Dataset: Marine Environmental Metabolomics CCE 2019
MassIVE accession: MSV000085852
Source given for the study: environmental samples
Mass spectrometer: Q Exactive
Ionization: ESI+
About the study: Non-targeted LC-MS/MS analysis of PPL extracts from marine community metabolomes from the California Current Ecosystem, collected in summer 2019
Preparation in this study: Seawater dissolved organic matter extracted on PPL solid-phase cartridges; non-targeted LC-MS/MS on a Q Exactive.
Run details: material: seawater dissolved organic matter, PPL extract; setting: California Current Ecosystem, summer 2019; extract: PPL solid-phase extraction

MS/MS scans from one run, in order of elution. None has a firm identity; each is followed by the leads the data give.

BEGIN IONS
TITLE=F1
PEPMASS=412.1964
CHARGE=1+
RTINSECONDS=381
377.159 100
395.171 65 C20H27O8+
331.154 61 C19H23O5+
359.149 48
349.165 47 C19H25O6+
317.139 32 C18H21O5+
313.144 32 C19H21O4+
303.159 31 C18H23O4+
285.149 28 C18H21O3+
271.133 27 C17H19O3+
299.128 26 C18H19O4+
363.144 22
335.149 22
289.144 20 C17H21O4+
377.197 19
243.138 18 C16H19O2+
359.187 18
345.133 17
229.123 17 C15H17O2+
257.117 16
341.138 15
331.191 15
275.128 15 C16H19O4+
303.123 14 C17H19O5+
257.154 14 C17H21O2+
225.128 14 C16H17O+
171.117 13 C13H15+
215.107 13 C14H15O2+
END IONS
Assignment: Likely formula C20H26O8 ([M+NH4]+, ion C20H30NO8+).

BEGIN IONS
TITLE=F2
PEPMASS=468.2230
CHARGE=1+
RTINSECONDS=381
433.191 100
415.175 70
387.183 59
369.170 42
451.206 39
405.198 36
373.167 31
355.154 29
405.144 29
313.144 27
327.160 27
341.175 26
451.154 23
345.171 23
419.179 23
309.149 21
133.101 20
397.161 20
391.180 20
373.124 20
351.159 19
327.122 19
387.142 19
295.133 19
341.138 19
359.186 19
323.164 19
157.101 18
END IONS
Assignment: Likely formula C23H30O9 ([M+NH4]+, ion C23H34NO9+).

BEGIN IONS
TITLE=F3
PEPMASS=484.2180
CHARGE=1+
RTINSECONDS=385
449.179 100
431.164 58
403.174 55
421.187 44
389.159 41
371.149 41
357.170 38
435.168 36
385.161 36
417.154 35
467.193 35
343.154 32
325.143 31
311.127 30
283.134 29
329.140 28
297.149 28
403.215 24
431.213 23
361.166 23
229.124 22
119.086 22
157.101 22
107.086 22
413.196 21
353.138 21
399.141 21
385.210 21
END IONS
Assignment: The ion is C23H34NO10+. A better scan would help confirm this.

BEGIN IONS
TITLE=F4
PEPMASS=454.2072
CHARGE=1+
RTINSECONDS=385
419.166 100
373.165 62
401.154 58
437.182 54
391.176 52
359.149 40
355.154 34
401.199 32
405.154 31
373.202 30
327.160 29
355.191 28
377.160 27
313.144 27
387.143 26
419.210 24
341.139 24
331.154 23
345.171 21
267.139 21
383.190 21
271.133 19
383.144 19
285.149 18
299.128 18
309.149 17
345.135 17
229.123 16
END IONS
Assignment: Likely formula C22H28O9 ([M+NH4]+, ion C22H32NO9+).

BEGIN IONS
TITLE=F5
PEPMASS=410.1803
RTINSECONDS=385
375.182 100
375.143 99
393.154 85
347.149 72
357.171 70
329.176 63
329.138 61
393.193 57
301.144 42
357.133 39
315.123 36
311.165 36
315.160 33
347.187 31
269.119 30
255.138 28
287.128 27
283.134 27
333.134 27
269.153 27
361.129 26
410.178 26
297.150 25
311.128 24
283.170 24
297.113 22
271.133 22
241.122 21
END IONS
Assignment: Likely formula C20H24O8 ([M+NH4]+, ion C20H28NO8+).

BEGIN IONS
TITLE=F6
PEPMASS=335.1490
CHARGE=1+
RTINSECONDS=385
335.149 100 C18H23O6+ precursor
317.139 74 C18H21O5+
289.144 72 C17H21O4+
317.175 65
271.133 64 C17H19O3+
243.138 54 C16H19O2+
229.123 54 C15H17O2+
271.169 40
299.164 39
201.128 36 C14H17O+
299.128 35 C18H19O4+
257.117 35
173.096 35
159.117 34 C12H15+
171.117 33 C13H15+
157.101 33 C12H13+
145.101 32 C11H13+
187.112 29 C13H15O+
225.128 29 C16H17O+
183.117 28 C14H15+
257.154 28 C17H21O2+
215.107 28 C14H15O2+
185.133 27 C14H17+
289.180 27
261.148 26
275.129 26 C16H19O4+
211.112 25 C15H15O+
197.133 25 C15H17+
END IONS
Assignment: Likely formula C18H22O6 ([M+H]+, ion C18H23O6+).

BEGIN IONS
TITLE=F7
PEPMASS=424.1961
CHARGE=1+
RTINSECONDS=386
389.160 100
407.169 70
343.154 59 C20H23O5+
361.165 55 C20H25O6+
371.149 41
389.198 38
315.160 32 C19H23O4+
371.187 31
329.139 30 C19H21O5+
343.191 29
297.149 27 C19H21O3+
301.144 26 C18H21O4+
283.134 24 C18H19O3+
325.144 23 C20H21O4+
375.144 22 C20H23O7+
311.128 21 C19H19O4+
347.150 21 C19H23O6+
325.181 19
269.153 19
255.138 19 C17H19O2+
241.123 17 C16H17O2+
299.164 16 C19H23O3+
357.133 16 C20H21O6+
177.091 15 C11H13O2+
269.119 14
225.128 14 C16H17O+
407.210 14
424.199 14 C21H30NO8+ precursor
END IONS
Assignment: Likely formula C21H26O8 ([M+NH4]+, ion C21H30NO8+).

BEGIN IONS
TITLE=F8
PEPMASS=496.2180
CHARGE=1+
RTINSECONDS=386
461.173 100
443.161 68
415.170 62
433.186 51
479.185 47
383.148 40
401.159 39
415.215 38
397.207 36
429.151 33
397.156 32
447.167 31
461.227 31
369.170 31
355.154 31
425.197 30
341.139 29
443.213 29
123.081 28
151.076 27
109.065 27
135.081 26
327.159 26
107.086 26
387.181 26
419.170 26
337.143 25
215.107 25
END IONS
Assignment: Best ion formula, uncertain: C24H34NO10+.

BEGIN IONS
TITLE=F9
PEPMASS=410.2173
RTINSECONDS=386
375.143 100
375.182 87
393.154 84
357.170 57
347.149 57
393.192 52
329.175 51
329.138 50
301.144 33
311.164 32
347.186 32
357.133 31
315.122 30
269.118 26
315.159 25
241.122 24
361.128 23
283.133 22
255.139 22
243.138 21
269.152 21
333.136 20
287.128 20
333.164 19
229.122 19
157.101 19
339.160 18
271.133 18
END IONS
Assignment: Likely formula C21H28O7 ([M+NH4]+, ion C21H32NO7+).

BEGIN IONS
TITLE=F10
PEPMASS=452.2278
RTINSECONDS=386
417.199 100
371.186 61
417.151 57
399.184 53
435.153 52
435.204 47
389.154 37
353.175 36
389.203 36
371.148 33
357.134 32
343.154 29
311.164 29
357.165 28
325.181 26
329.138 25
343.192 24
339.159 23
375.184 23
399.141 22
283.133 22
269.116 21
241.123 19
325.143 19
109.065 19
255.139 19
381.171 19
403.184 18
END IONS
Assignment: The ion is C23H34NO8+. This ion alone may not settle the call.

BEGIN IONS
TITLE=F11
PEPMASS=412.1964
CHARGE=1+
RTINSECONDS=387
377.159 100
395.170 63 C20H27O8+
331.154 52 C19H23O5+
349.165 47 C19H25O6+
359.149 43 C20H23O6+
317.139 32 C18H21O5+
313.144 30 C19H21O4+
303.160 27 C18H23O4+
363.144 27 C19H23O7+
271.133 25 C17H19O3+
289.144 24 C17H21O4+
299.128 24 C18H19O4+
377.198 22
335.149 22 C18H23O6+
345.134 21 C19H21O6+
285.149 20 C18H21O3+
359.186 18
243.138 18 C16H19O2+
331.191 15
257.154 15 C17H21O2+
341.138 15
257.117 15
303.123 13 C17H19O5+
412.199 13 C20H30NO8+ precursor
313.180 13
287.164 12 C18H23O3+
253.123 12 C17H17O2+
203.107 12 C13H15O2+
END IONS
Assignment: Likely formula C20H26O8 ([M+NH4]+, ion C20H30NO8+).

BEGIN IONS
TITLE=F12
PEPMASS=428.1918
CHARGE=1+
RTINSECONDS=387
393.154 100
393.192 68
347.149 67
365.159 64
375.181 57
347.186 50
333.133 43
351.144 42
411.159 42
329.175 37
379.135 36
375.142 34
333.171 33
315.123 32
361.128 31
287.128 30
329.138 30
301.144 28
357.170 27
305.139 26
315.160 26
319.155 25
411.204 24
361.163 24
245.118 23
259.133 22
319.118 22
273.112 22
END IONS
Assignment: Likely formula C20H26O9 ([M+NH4]+, ion C20H30NO9+).

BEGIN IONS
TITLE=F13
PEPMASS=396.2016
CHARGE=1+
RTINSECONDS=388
361.165 100
379.176 87 C20H27O7+
315.159 61 C19H23O4+
333.170 61 C19H25O5+
343.154 54 C20H23O5+
379.137 30
333.133 30
361.127 29
297.149 28 C19H21O3+
287.164 25 C18H23O3+
301.144 25 C18H21O4+
319.154 23 C18H23O5+
269.154 23 C18H21O2+
315.123 21
255.138 20 C17H19O2+
273.149 19 C17H21O3+
287.128 18 C17H19O4+
283.133 18 C18H19O3+
325.144 16 C20H21O4+
227.143 14 C16H19O+
347.150 14 C19H23O6+
217.122 14 C14H17O2+
229.123 14 C15H17O2+
301.107 14 C17H17O5+
241.122 14
171.117 13 C13H15+
259.133 13
271.167 13
END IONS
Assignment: Likely formula C20H26O7 ([M+NH4]+, ion C20H30NO7+).

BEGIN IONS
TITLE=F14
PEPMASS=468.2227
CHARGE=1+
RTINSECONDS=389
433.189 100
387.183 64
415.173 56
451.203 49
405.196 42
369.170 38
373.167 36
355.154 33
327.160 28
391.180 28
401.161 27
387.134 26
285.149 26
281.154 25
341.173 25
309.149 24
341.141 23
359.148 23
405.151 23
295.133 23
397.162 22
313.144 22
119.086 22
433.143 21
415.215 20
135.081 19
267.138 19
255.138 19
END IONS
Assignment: Likely formula C23H30O9 ([M+NH4]+, ion C23H34NO9+).

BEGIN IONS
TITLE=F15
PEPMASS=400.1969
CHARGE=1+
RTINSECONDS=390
365.159 100
319.154 58 C18H23O5+
347.149 52 C19H23O6+
337.165 51 C18H25O6+
305.139 43 C17H21O5+
383.172 41 C19H27O8+
351.144 37
301.144 35 C18H21O4+
287.128 34
333.133 27
259.133 27 C16H19O3+
273.149 27 C17H21O3+
291.159 26 C17H23O4+
323.149 26
245.117 23
347.185 22
231.138 20 C15H19O2+
277.144 20 C16H21O4+
217.122 18 C14H17O2+
315.123 18 C18H19O5+
291.123 18 C16H19O5+
329.138 17
241.123 16 C16H17O2+
365.197 16
337.127 15
171.117 14 C13H15+
383.132 14
227.107 13
END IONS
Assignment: Likely formula C19H26O8 ([M+NH4]+, ion C19H30NO8+). A better scan would help confirm this.

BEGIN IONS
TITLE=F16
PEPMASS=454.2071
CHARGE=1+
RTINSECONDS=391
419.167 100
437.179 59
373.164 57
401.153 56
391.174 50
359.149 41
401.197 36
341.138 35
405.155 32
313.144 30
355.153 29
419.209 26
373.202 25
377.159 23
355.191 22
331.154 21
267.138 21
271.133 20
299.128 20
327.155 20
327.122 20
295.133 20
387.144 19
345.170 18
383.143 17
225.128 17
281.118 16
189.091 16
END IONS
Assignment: The ion is C22H32NO9+. A better scan would help confirm this.

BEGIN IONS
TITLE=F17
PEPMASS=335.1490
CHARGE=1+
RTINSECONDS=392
335.149 100 C18H23O6+ precursor
317.139 68 C18H21O5+
317.175 59
289.144 56 C17H21O4+
271.133 48 C17H19O3+
243.138 44
229.122 43 C15H17O2+
271.169 39
187.112 33 C13H15O+
299.128 31 C18H19O4+
215.107 31 C14H15O2+
201.128 30 C14H17O+
157.101 28 C12H13+
289.180 28
171.117 28 C13H15+
257.117 27
159.117 27 C12H15+
299.164 25
173.097 25
185.132 24 C14H17+
225.128 24 C16H17O+
211.112 24 C15H15O+
183.117 23 C14H15+
275.129 23 C16H19O4+
145.101 23 C11H13+
257.154 21 C17H21O2+
119.086 21 C9H11+
133.101 21 C10H13+
END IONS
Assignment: Likely formula C18H22O6 ([M+H]+, ion C18H23O6+).

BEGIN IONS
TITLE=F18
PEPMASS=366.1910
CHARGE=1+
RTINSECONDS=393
349.164 100
331.154 75 C19H23O5+
303.159 46 C18H23O4+
285.148 43
313.143 32
366.194 29 C19H28NO6+ precursor
257.154 21 C17H21O2+
349.128 17
289.143 15 C17H21O4+
243.138 14 C16H19O2+
267.139 13 C18H19O2+
271.133 13 C17H19O3+
331.190 13
303.123 12 C17H19O5+
239.143 12 C17H19O+
349.201 11
225.128 10 C16H17O+
331.118 10
241.159 10 C17H21O+
229.123 10 C15H17O2+
157.101 9 C12H13+
171.116 9
348.147 9
313.180 8
269.154 8 C18H21O2+
227.143 8 C16H19O+
173.096 8
197.133 8 C15H17+
END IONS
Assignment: Likely formula C19H24O6 ([M+NH4]+, ion C19H28NO6+).

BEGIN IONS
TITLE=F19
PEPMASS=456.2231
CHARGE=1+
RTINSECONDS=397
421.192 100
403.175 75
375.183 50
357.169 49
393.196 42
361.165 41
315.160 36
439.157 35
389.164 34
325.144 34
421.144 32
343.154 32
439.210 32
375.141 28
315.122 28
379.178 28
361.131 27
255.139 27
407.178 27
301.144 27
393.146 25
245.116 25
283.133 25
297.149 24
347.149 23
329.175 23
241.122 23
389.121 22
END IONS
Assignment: The ion is C22H34NO9+. A better scan would help confirm this.
